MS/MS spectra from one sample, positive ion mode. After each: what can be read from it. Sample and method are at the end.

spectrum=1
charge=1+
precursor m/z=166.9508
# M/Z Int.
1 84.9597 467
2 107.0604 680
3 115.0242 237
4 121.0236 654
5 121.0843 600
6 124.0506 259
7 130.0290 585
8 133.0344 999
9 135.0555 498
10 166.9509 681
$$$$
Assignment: No confident formula. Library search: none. RT = 17 s

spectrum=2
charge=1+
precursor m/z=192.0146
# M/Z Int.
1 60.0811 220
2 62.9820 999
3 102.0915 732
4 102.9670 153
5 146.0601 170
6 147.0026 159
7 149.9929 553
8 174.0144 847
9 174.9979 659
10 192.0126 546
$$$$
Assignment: Ion formula probably C4H8KN3NaO2+. Another ion of the same compound would help confirm this. Some main peaks are unassigned, so the spectrum may be mixed. RT = 17 s

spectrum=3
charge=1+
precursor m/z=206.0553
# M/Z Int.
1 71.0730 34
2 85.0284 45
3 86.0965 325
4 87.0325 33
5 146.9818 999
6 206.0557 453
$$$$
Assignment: [M+Na]+ of C5H14NO4P, probably Phosphocholine, C[N+](C)(C)CCOP(=O)([O-])O. Likely class: Organic phosphoric acids and derivatives. Confidence 0.90. RT = 17 s.
Possible structures for C5H14NO4P [M+Na]+ (probability): Phosphocholine, C[N+](C)(C)CCOP(=O)([O-])O, p=0.90; not listed, p=0.10
Annotated peaks: 86.0965 = C5H12N+; 146.9818 = C2H5NaO4P+ loss of C3H9N; 206.0557 = C5H14NNaO4P+ (precursor)

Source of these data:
Sample origin: Mus musculus
Instrument: Q Exactive
Preparation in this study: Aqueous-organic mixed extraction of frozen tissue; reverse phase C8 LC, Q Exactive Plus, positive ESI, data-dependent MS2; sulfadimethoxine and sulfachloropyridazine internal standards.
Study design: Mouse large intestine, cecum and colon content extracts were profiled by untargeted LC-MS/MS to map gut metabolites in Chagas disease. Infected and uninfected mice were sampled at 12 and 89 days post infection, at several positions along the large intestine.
Time: 89 days post infection
Treatment: uninfected control
Method: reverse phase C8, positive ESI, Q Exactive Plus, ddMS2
Health: healthy
Setting: 2.5 cm from anus
Material: large intestine tissue
Data set: Mice GIMap Large-Intestine Positive
